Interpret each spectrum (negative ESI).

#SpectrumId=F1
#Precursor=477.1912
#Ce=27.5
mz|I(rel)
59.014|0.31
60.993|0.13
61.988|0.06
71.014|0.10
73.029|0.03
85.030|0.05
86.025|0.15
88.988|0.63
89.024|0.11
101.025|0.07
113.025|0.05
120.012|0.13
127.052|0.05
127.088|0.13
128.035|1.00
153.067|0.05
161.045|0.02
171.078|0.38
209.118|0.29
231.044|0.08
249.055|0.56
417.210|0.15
Low-mass fragments fit 171.078 C7H11N2O3-, 128.035 C5H6NO3-, 127.088 C6H11N2O-, 86.025 C3H4NO2-, 59.014 C2H3O2-. Candidate ion formulas, none certain: C20H33N2O9S-, score 0.75. If right, neutral C20H34N2O9S, [M-H]-.

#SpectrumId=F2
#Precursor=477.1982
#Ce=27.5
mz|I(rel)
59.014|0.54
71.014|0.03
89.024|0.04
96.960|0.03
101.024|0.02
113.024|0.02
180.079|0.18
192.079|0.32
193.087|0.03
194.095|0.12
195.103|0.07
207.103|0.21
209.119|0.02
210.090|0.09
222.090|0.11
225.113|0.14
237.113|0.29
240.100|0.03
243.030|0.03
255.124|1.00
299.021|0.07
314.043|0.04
Low-mass fragments fit 59.014 C2H3O2-. Candidate ion formulas, none certain: C21H33O12-, score 0.88.

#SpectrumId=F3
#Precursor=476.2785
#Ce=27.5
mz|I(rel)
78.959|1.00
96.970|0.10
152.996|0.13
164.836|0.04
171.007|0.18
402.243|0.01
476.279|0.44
[M-H]- of C23H44NO7P; probably GP-NAE 18:2, CCCCCC=CCC=CCCCCCCCC(=O)NCCOP(=O)(O)OCC(O)CO or a near isomer. Likely class: Glycerophospholipids. (p = 0.78).
Structure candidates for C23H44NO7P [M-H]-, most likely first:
  GP-NAE 18:2, CCCCCC=CCC=CCCCCCCCC(=O)NCCOP(=O)(O)OCC(O)CO 0.78
  none of these 0.22

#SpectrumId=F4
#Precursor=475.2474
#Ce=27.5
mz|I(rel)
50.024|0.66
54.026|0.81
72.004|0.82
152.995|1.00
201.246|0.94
Ion formula probably C23H40O8P-. Some main peaks are unassigned, so the spectrum may be mixed.

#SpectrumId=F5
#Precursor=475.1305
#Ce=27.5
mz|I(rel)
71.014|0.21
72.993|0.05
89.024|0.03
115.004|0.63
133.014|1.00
Ion formula probably C16H27O16-. (p = 0.51).

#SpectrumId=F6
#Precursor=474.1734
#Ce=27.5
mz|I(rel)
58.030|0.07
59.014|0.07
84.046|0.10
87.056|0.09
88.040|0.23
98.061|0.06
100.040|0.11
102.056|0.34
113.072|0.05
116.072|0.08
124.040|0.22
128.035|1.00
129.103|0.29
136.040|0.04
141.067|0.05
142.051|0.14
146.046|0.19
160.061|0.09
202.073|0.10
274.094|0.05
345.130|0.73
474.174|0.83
Neutral losses: C5H7NO3 to 345.130. Ion formula probably C19H28N3O11-. (p = 0.79).

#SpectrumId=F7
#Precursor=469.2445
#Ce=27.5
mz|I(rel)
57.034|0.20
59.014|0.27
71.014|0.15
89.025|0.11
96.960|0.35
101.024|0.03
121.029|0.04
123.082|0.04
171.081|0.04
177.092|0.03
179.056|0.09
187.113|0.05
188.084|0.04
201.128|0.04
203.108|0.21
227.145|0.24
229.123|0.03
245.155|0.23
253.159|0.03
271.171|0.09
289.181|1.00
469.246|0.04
Neutral losses: C6H12O6 to 289.181. Ion formula probably C24H37O9-. (p = 0.88).

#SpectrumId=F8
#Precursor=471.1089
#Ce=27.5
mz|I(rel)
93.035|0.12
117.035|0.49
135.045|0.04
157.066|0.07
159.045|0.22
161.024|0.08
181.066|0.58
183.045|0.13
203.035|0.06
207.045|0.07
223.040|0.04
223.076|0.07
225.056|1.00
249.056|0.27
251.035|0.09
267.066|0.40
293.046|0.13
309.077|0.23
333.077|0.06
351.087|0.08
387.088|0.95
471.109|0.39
Likely formula C27H20O8 ([M-H]-, ion C27H19O8-). (p = 0.79).
Structure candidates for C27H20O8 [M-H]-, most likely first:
  COc1ccc(OC)c(C(c2c(O)c3ccccc3oc2=O)c2c(O)c3ccccc3oc2=O)c1 0.15
  COc1ccc(C(c2c(O)c3ccccc3oc2=O)c2c(O)c3ccccc3oc2=O)c(OC)c1 0.13
  Dicoumarol derivative, CCOc1cc(C(c2c(O)c3ccccc3oc2=O)c2c(O)c3ccccc3oc2=O)ccc1O 0.13
  COc1cccc(C(c2c(O)c3ccccc3oc2=O)c2c(O)c3ccccc3oc2=O)c1OC 0.10
  COc1cccc(OC)c1C(c1c(O)c2ccccc2oc1=O)c1c(O)c2ccccc2oc1=O 0.03
  none of these 0.46

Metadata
Organism listed for the study: Cycas revoluta
Mass spectrometer: Q Exactive
Data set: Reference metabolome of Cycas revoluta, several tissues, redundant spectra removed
